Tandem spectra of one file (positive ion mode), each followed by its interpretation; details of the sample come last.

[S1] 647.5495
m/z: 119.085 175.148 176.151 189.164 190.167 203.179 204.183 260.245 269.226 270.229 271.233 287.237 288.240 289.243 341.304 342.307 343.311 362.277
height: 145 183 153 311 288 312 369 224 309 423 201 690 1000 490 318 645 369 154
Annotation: Fragments with one fitting formula: 119.085 C9H11+. Retention time: 61.5 min.

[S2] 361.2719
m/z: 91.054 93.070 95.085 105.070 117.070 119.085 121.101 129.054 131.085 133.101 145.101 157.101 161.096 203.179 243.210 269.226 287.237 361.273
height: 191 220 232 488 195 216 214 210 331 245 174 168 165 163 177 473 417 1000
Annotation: Probably MG 20:4, C23H38O4, as [M+H-H2O]+. Retention time: 61.6 min.
Fragment ions: 91.054: C7H7+; 93.070: C7H9+; 95.085: C7H11+; 105.070: C8H9+; 117.070: C9H9+; 119.085: C9H11+; 121.101: C9H13+; 129.054: C6H9O3+; 131.085: C10H11+; 133.101: C10H13+; 145.101: C11H13+; 157.101: C12H13+; 161.096: C11H13O+; 203.179: C15H23+ (loss of C8H14O3); 243.210: C18H27+ (loss of C5H10O3); 269.226: C20H29+ (loss of C3H8O3); 287.237: C20H31O+ (loss of C3H6O2); 361.273: C23H37O3+ precursor

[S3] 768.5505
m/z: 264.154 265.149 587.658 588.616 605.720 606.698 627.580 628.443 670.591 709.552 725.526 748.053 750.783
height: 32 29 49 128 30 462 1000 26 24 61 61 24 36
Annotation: Tentative composition C43H79NO8P+. A better scan would help confirm this. Retention time: 62.1 min.

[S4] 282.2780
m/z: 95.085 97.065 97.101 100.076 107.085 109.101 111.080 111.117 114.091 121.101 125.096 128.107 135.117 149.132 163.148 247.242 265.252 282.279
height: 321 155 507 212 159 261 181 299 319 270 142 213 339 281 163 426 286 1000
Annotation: A weak lead: FA 18:1 amide, C18H35NO, [M+H]+. Retention time: 62.7 min.
Fragment ions: 95.085: C7H11+ (loss of C11H25NO); 97.065: C6H9O+ (loss of C12H27N); 97.101: C7H13+ (loss of C11H23NO); 100.076: C5H10NO+ (loss of C13H26); 107.085: C8H11+ (loss of C10H25NO); 109.101: C8H13+ (loss of C10H23NO); 111.080: C7H11O+ (loss of C11H25N); 111.117: C8H15+ (loss of C10H21NO); 114.091: C6H12NO+ (loss of C12H24); 121.101: C9H13+ (loss of C9H23NO); 125.096: C8H13O+ (loss of C10H23N); 128.107: C7H14NO+ (loss of C11H22); 135.117: C10H15+ (loss of C8H21NO); 149.132: C11H17+ (loss of C7H19NO); 247.242: C18H31+ (loss of H2O + NH3); 265.252: C18H33O+ (loss of NH3); 282.279: C18H36NO+ precursor

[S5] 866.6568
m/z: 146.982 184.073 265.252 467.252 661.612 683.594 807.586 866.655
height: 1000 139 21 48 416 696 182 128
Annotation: Probably PC 40:1, C48H94NO8P, as [M+Na]+. A better scan would help confirm this. Retention time: 63.0 min.
Fragment ions: 146.982: C2H5NaO4P+; 467.252: C23H41NaO6P+; 807.586: C45H85NaO8P+ (loss of C3H9N); 866.655: C48H94NNaO8P+ precursor

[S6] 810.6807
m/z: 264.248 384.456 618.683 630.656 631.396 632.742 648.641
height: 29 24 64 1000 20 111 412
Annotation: Likely formula C48H91NO8 ([M+H]+, ion C48H92NO8+). A better scan would help confirm this. Retention time: 63.2 min.
Fragment ions: 630.656: C43H84NO+ (loss of C5H8O7)

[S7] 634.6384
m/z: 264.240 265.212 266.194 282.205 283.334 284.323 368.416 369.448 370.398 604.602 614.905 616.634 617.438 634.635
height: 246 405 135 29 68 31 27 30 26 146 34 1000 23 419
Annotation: Tentative composition C42H82NO2+. What was isolated is the M+2 isotope of that ion. Retention time: 63.4 min.

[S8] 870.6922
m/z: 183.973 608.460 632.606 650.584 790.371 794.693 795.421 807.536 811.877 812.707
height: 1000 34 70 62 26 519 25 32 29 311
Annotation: Tentative composition C50H97NO8P+. Some main peaks are unassigned, so the spectrum may be mixed. Retention time: 63.6 min.

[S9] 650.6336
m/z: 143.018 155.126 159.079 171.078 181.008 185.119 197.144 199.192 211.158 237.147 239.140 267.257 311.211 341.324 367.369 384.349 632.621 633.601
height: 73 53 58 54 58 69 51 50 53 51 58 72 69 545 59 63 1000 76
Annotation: Tentative composition C42H82NO3+. What was isolated is the M+2 isotope of that ion. Retention time: 63.8 min.

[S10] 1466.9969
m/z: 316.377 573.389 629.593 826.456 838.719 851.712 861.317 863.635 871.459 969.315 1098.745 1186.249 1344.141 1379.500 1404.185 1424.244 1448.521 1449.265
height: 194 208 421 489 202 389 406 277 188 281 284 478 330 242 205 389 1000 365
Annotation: Tentative composition C81H144NO17P2+. What was isolated is the M+2 isotope of that ion. Retention time: 64.8 min.

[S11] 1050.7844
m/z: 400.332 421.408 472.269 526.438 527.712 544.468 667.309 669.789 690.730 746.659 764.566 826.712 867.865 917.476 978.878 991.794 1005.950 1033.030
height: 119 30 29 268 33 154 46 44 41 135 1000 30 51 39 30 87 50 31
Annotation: Tentative composition C64H109NO8P+. Retention time: 64.9 min.

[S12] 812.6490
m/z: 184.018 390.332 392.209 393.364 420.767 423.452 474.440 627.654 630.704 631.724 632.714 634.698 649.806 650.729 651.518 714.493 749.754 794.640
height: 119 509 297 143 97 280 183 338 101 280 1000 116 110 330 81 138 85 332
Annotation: Composition C47H91NO7P+; not identified further. A better scan would help confirm this. Retention time: 64.9 min.

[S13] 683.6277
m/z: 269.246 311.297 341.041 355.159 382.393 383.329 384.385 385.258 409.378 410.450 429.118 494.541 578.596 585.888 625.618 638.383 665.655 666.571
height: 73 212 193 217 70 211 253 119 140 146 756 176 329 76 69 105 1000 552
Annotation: Tentative composition C41H83N2O5+. Another ion of the same compound would help confirm this. Retention time: 65.2 min.

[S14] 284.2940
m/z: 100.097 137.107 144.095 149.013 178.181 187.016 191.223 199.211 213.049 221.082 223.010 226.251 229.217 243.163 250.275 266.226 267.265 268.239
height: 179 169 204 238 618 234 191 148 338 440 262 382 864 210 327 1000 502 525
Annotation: Tentative composition C18H38NO+. Retention time: 65.5 min.

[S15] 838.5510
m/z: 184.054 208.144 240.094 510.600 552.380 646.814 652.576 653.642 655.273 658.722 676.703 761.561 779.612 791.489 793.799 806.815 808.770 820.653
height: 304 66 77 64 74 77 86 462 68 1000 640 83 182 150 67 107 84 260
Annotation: Tentative composition C46H79NO10P+. What was isolated is the M+2 isotope of that ion. Retention time: 65.5 min.

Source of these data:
Species: Mus musculus
Instrument: LTQ Orbitrap Velos
Study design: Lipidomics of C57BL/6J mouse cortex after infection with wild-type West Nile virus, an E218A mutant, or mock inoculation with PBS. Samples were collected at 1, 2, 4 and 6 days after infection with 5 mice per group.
Treatment: wild-type West Nile virus
Extract: MPLEx chloroform/methanol, lipid phase
Time: 2 days
Method: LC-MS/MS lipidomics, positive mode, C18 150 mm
Strain: C57BL/6J
Material: brain cortex
Project: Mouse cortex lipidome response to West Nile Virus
